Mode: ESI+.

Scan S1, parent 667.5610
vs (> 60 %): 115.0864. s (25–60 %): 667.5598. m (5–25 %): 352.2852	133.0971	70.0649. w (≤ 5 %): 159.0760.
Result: Ion formula probably C39H75N2O6+. Retention time: 1083 s.
Annotated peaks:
m/z 667.5598 C39H75N2O6+ (precursor)
m/z 352.2852 C21H38NO3+
m/z 159.0760 C6H11N2O3+
m/z 133.0971 C5H13N2O2+
m/z 115.0864 C5H11N2O+
m/z 70.0649 C4H8N+

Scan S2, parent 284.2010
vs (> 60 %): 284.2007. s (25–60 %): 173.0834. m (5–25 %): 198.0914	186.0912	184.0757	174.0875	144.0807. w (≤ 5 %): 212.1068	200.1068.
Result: Tentatively 3-methyl-2-[(E)-non-2-enyl]-1H-quinolin-4-one, CCCCCCC=CCc1[nH]c2ccccc2c(=O)c1C (C19H25NO, [M+H]+). Likely class: Quinolines and derivatives. Retention time: 658 s.
Candidates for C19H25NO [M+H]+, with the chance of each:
3-methyl-2-[(E)-non-2-enyl]-1H-quinolin-4-one, CCCCCCC=CCc1[nH]c2ccccc2c(=O)c1C: 0.62
2-methyl-3-[(Z)-non-2-enyl]-1H-quinolin-4-one, CCCCCCC=CCc1c(C)[nH]c2ccccc2c1=O: 0.06
none of these: 0.32
Annotated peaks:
m/z 284.2007 C19H26NO+ (precursor)
m/z 212.1068 C14H14NO+ (loss of C5H12)
m/z 200.1068 C13H14NO+ (loss of C6H12)
m/z 198.0914 C13H12NO+ (loss of C6H14)
m/z 186.0912 C12H12NO+ (loss of C7H14)
m/z 184.0757 C12H10NO+
m/z 173.0834 C11H11NO+•
m/z 144.0807 C10H10N+

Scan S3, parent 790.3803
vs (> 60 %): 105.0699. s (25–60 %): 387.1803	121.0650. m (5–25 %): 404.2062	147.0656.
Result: C44H56NO12+; most likely C22H26O6 as [2M+NH4]+. No structure assigned. This ion alone may not settle the call. Retention time: 545 s.
Annotated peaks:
m/z 404.2062 C22H30NO6+
m/z 387.1803 C22H27O6+
m/z 147.0656 C6H11O4+
m/z 121.0650 C8H9O+
m/z 105.0699 C8H9+

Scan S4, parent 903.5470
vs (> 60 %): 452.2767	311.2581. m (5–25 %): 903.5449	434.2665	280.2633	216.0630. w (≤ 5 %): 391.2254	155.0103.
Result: Ion formula probably C42H85N2O14P2+. Retention time: 647 s.
Annotated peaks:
m/z 903.5449 C42H85N2O14P2+ (precursor)
m/z 452.2767 C21H43NO7P+
m/z 434.2665 C21H41NO6P+
m/z 311.2581 C19H35O3+
m/z 280.2633 C18H34NO+
m/z 216.0630 C5H15NO6P+
m/z 155.0103 C3H8O5P+

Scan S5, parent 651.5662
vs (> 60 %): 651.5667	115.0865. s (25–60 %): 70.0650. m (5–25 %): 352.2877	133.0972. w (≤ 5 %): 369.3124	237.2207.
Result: Tentatively CCCCCCCCC=CCCCCCCCCCCCC(=O)OC(CCCCC)CCCCCC(=O)NC(CCCN)C(=O)O or a related isomer (C39H74N2O5, [M+H]+). Retention time: 1157 s.
Annotated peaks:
m/z 651.5667 C39H75N2O5+ (precursor)
m/z 369.3124 C21H41N2O3+
m/z 352.2877 C24H36N2+•
m/z 237.2207 C16H29O+
m/z 133.0972 C5H13N2O2+
m/z 115.0865 C5H11N2O+
m/z 70.0650 C4H8N+

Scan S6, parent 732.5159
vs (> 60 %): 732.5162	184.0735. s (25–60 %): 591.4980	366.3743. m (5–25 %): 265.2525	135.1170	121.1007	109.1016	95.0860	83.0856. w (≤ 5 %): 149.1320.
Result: Ion formula probably C39H75NO9P+. Retention time: 1141 s.
Annotated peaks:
m/z 732.5162 C39H75NO9P+ (precursor)
m/z 591.4980 C37H67O5+
m/z 366.3743 C24H48NO+
m/z 265.2525 C18H33O+
m/z 184.0735 C5H15NO4P+
m/z 149.1320 C11H17+
m/z 135.1170 C10H15+
m/z 121.1007 C9H13+
m/z 109.1016 C8H13+
m/z 95.0860 C7H11+
m/z 83.0856 C6H11+

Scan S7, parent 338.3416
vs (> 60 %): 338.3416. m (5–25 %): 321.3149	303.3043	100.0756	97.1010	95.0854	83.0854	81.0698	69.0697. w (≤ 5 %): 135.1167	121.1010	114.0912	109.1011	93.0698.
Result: C22H44NO+; most likely C22H43NO as [M+H]+. No structure assigned. Retention time: 1074 s.
Annotated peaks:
m/z 338.3416 C22H44NO+ (precursor)
m/z 321.3149 C22H41O+ (loss of NH3)
m/z 303.3043 C22H39+ (loss of H2O + NH3)
m/z 135.1167 C10H15+
m/z 121.1010 C9H13+
m/z 114.0912 C6H12NO+
m/z 109.1011 C8H13+
m/z 100.0756 C5H10NO+
m/z 97.1010 C7H13+
m/z 95.0854 C7H11+
m/z 93.0698 C7H9+
m/z 83.0854 C6H11+
m/z 81.0698 C6H9+
m/z 69.0697 C5H9+

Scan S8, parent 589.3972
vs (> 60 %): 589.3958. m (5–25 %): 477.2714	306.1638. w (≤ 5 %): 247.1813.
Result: Tentatively CCCCCCCCSc1nc(Nc2cc(C(C)(C)C)c(O)c(C(C)(C)C)c2)nc(SCCCCCCCC)n1 (C33H56N4OS2, [M+H]+). Retention time: 1312 s.
Candidates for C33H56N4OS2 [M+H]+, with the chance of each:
CCCCCCCCSc1nc(Nc2cc(C(C)(C)C)c(O)c(C(C)(C)C)c2)nc(SCCCCCCCC)n1: 0.52
CCCCCCCCSc1nc(SCCCCCCCC)nc(-c2c(N)cc(C(C)(C)C)c(O)c2C(C)(C)C)n1: 0.05
CCCCCCCCSc1nc(Nc2cc(CCCC)c(O)c(CCCC)c2)nc(SCCCCCCCC)n1: 0.05
CCCCCCCCSc1nc(NC2=CC(C(C)(C)C)C(=O)C(C(C)(C)C)=C2)nc(SCCCCCCCC)n1: 0.05
none of these: 0.33
Annotated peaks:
m/z 589.3958 C33H57N4OS2+ (precursor)
m/z 477.2714 C25H41N4OS2+
m/z 306.1638 C16H24N3OS+
m/z 247.1813 C15H23N2O+

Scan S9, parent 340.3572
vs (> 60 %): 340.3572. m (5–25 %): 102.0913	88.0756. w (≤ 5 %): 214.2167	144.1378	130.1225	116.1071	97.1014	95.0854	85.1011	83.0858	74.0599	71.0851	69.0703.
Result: Tentatively Docosanamide, CCCCCCCCCCCCCCCCCCCCCC(N)=O or a related isomer (C22H45NO, [M+H]+). Retention time: 1140 s.
Candidates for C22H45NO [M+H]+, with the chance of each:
Docosanamide, CCCCCCCCCCCCCCCCCCCCCC(N)=O: 0.68
none of these: 0.32
Annotated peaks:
m/z 340.3572 C22H46NO+ (precursor)
m/z 214.2167 C13H28NO+
m/z 144.1378 C8H18NO+
m/z 130.1225 C7H16NO+
m/z 116.1071 C6H14NO+
m/z 102.0913 C5H12NO+
m/z 97.1014 C7H13+
m/z 95.0854 C7H11+
m/z 88.0756 C4H10NO+
m/z 85.1011 C6H13+
m/z 83.0858 C6H11+
m/z 74.0599 C3H8NO+
m/z 71.0851 C5H11+
m/z 69.0703 C5H9+

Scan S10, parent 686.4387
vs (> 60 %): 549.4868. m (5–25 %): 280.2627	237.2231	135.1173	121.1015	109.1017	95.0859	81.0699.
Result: Ranked ion formulas (unconfirmed): C36H65NO9P+ (91% of fragment height). The first would be C36H64NO9P as [M+H]+. If C36H65NO9P+: fragments: 549.4868 C35H65O4+, 280.2627 C18H34NO+, 135.1173 C10H15+, 121.1015 C9H13+, 109.1017 C8H13+, 95.0859 C7H11+, 81.0699 C6H9+. Retention time: 1328 s.

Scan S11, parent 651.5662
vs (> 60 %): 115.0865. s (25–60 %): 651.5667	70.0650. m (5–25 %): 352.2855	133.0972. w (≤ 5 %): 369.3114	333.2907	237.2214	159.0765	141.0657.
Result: Tentatively CCCCCCCCC=CCCCCCCCCCCCC(=O)OC(CCCCC)CCCCCC(=O)NC(CCCN)C(=O)O or a related isomer (C39H74N2O5, [M+H]+). Likely class: Carboxylic acids and derivatives. Retention time: 1126 s.
Annotated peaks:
m/z 651.5667 C39H75N2O5+ (precursor)
m/z 369.3114 C21H41N2O3+
m/z 352.2855 C21H38NO3+
m/z 237.2214 C16H29O+
m/z 159.0765 C6H11N2O3+
m/z 133.0972 C5H13N2O2+
m/z 115.0865 C5H11N2O+
m/z 70.0650 C4H8N+

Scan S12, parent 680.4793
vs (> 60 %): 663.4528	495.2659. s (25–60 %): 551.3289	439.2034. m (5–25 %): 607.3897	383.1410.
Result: [M+NH4]+ of C42H63O4P, probably Tris(2,4-di-tert-butylphenyl)phosphate, CC(C)(C)c1ccc(OP(=O)(Oc2ccc(C(C)(C)C)cc2C(C)(C)C)Oc2ccc(C(C)(C)C)cc2C(C)(C)C)c(C(C)(C)C)c1. Retention time: 1342 s.
Candidates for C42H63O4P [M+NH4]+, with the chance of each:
Tris(2,4-di-tert-butylphenyl)phosphate, CC(C)(C)c1ccc(OP(=O)(Oc2ccc(C(C)(C)C)cc2C(C)(C)C)Oc2ccc(C(C)(C)C)cc2C(C)(C)C)c(C(C)(C)C)c1: 0.83
none of these: 0.17
Annotated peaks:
m/z 663.4528 C42H64O4P+ (loss of NH3)
m/z 607.3897 C38H56O4P+ (loss of C4H11N)
m/z 551.3289 C34H48O4P+
m/z 495.2659 C30H40O4P+
m/z 439.2034 C26H32O4P+
m/z 383.1410 C22H24O4P+

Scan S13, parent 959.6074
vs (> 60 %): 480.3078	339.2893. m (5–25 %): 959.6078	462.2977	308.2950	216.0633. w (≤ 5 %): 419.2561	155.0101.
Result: Ion formula probably C46H93N2O14P2+. Likely class: Glycerophospholipids. Retention time: 715 s.
Annotated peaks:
m/z 959.6078 C46H93N2O14P2+ (precursor)
m/z 480.3078 C23H47NO7P+
m/z 462.2977 C23H45NO6P+
m/z 339.2893 C21H39O3+
m/z 308.2950 C20H38NO+
m/z 216.0633 C5H15NO6P+

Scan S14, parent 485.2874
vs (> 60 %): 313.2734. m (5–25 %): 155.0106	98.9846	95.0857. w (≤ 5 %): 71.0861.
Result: A weak lead: LPG 16:0, C22H45O9P, [M+H]+. Retention time: 746 s.
Annotated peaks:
m/z 313.2734 C19H37O3+
m/z 155.0106 C3H8O5P+
m/z 98.9846 H4O4P+
m/z 95.0857 C7H11+

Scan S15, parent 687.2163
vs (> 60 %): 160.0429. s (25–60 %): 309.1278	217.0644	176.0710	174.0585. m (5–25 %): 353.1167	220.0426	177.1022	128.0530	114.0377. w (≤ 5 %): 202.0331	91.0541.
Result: Tentatively CC1(C)SC(C(NC(=O)Cc2ccccc2)C(=O)N2C(C(NC(=O)Cc3ccccc3)C(=O)O)SC(C)(C)C2C(=O)O)NC1C(=O)O or a related isomer (C32H38N4O9S2, [M+H]+). Retention time: 438 s.
Candidates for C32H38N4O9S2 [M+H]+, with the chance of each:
CC1(C)SC(C(NC(=O)Cc2ccccc2)C(=O)N2C(C(NC(=O)Cc3ccccc3)C(=O)O)SC(C)(C)C2C(=O)O)NC1C(=O)O: 0.53
none of these: 0.47
Annotated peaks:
m/z 220.0426 C11H10NO2S+
m/z 177.1022 C10H13N2O+
m/z 176.0710 C10H10NO2+
m/z 174.0585 C7H12NO2S+
m/z 160.0429 C6H10NO2S+
m/z 128.0530 C6H10NS+
m/z 114.0377 C5H8NS+
m/z 91.0541 C7H7+

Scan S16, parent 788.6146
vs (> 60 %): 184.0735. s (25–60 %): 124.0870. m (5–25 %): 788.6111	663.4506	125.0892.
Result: C44H87NO8P+; most likely C44H86NO8P as [M+H]+. No structure assigned. Retention time: 1334 s.
Annotated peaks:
m/z 788.6111 C44H87NO8P+ (precursor)
m/z 184.0735 C5H15NO4P+

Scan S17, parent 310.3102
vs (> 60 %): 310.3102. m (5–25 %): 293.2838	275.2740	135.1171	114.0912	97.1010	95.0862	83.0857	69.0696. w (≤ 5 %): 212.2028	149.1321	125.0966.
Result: A weak lead: FA 20:1 amide, C20H39NO, [M+H]+. Retention time: 977 s.
Annotated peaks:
m/z 310.3102 C20H40NO+ (precursor)
m/z 293.2838 C20H37O+ (loss of NH3)
m/z 275.2740 C20H35+ (loss of H2O + NH3)
m/z 149.1321 C11H17+
m/z 135.1171 C10H15+
m/z 125.0966 C8H13O+
m/z 114.0912 C6H12NO+
m/z 97.1010 C7H13+
m/z 95.0862 C7H11+
m/z 83.0857 C6H11+
m/z 69.0696 C5H9+

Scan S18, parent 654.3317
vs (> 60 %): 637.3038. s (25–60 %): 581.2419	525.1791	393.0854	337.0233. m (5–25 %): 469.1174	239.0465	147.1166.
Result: Tentatively CC(C)(C)c1ccc(OP2(=O)OCC3(CO2)COP(=O)(Oc2ccc(C(C)(C)C)cc2C(C)(C)C)OC3)c(C(C)(C)C)c1 (C33H50O8P2, [M+NH4]+). Retention time: 941 s.
Candidates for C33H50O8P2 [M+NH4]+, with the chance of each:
CC(C)(C)c1ccc(OP2(=O)OCC3(CO2)COP(=O)(Oc2ccc(C(C)(C)C)cc2C(C)(C)C)OC3)c(C(C)(C)C)c1: 0.66
none of these: 0.34
Annotated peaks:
m/z 637.3038 C33H51O8P2+ (loss of NH3)
m/z 581.2419 C29H43O8P2+ (loss of C4H11N)
m/z 525.1791 C25H35O8P2+
m/z 469.1174 C21H27O8P2+
m/z 393.0854 C15H23O8P2+
m/z 337.0233 C11H15O8P2+
m/z 239.0465 C11H12O4P+
m/z 147.1166 C11H15+

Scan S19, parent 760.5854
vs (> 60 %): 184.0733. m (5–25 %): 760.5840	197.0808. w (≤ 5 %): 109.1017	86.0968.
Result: C42H83NO8P+; most likely C42H82NO8P as [M+H]+. No structure assigned. Retention time: 1328 s.
Annotated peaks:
m/z 760.5840 C42H83NO8P+ (precursor)
m/z 197.0808 C10H13O4+
m/z 184.0733 C5H15NO4P+
m/z 86.0968 C5H12N+

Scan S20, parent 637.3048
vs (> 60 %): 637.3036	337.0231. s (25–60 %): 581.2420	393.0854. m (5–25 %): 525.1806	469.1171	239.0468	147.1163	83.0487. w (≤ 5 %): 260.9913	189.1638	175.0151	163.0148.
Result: Tentatively CC(C)(C)c1ccc(OP2(=O)OCC3(CO2)COP(=O)(Oc2ccc(C(C)(C)C)cc2C(C)(C)C)OC3)c(C(C)(C)C)c1 (C33H50O8P2, [M+H]+). Retention time: 941 s.
Candidates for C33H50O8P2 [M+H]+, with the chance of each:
CC(C)(C)c1ccc(OP2(=O)OCC3(CO2)COP(=O)(Oc2ccc(C(C)(C)C)cc2C(C)(C)C)OC3)c(C(C)(C)C)c1: 0.63
none of these: 0.37
Annotated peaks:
m/z 637.3036 C33H51O8P2+ (precursor)
m/z 581.2420 C29H43O8P2+ (loss of C4H8)
m/z 525.1806 C25H35O8P2+
m/z 469.1171 C21H27O8P2+
m/z 393.0854 C15H23O8P2+
m/z 337.0231 C11H15O8P2+
m/z 260.9913 C5H11O8P2+
m/z 239.0468 C11H12O4P+
m/z 189.1638 C14H21+
m/z 163.0148 C5H8O4P+
m/z 147.1163 C11H15+
m/z 83.0487 C5H7O+

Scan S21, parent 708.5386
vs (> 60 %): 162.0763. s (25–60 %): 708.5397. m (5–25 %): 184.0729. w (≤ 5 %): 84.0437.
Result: Ion formula probably C41H74NO8+. Retention time: 895 s.
Annotated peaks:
m/z 708.5397 C41H74NO8+ (precursor)
m/z 184.0729 C9H12O4+•
m/z 162.0763 C6H12NO4+
m/z 84.0437 C4H6NO+

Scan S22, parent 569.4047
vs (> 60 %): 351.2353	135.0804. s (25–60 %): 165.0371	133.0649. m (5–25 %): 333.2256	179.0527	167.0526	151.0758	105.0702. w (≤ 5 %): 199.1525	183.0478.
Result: Ion formula probably C33H61O3S2+. Retention time: 1130 s.
Candidates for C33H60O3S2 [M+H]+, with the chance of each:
Cc1cc(CSCCCCCCCCCCCCO)cc(CSCCCCCCCCCCCCO)c1O (in silico): 0.14
none of these: 0.86
Annotated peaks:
m/z 351.2353 C21H35O2S+
m/z 333.2256 C21H33OS+
m/z 179.0527 C10H11OS+
m/z 167.0526 C9H11OS+
m/z 165.0371 C9H9OS+
m/z 151.0758 C9H11O2+
m/z 135.0804 C9H11O+
m/z 133.0649 C9H9O+
m/z 105.0702 C8H9+

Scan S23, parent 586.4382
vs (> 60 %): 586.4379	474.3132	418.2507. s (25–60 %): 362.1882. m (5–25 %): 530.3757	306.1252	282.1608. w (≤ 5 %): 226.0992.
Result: C36H61NO3P+; most likely C36H60NO3P as [M+H]+. No structure assigned. Retention time: 1239 s.
Candidates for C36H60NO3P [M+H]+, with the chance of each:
CCCCN(CCCC)P(=O)(Oc1ccc(C(C)(C)C)cc1C(C)(C)C)Oc1ccc(C(C)(C)C)cc1C(C)(C)C (in silico): 0.11
CC(C)(C)c1cc(C(C)(C)C)c(OP(N)(=O)Oc2c(C(C)(C)C)cc(C(C)(C)C)cc2C(C)(C)C)c(C(C)(C)C)c1 (in silico): 0.03
none of these: 0.86
Annotated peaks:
m/z 586.4379 C36H61NO3P+ (precursor)
m/z 530.3757 C32H53NO3P+ (loss of C4H8)
m/z 474.3132 C28H45NO3P+
m/z 418.2507 C24H37NO3P+
m/z 362.1882 C20H29NO3P+
m/z 306.1252 C16H21NO3P+

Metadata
Sample origin: Mus musculus
Acquired on: impact II
Preparation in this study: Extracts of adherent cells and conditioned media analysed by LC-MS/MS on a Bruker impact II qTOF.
Material: cells
Time: 0 h post exposure
Dose: MOI 200
Treatment: exposed to B. thailandensis
Strain: RAW264.7
Data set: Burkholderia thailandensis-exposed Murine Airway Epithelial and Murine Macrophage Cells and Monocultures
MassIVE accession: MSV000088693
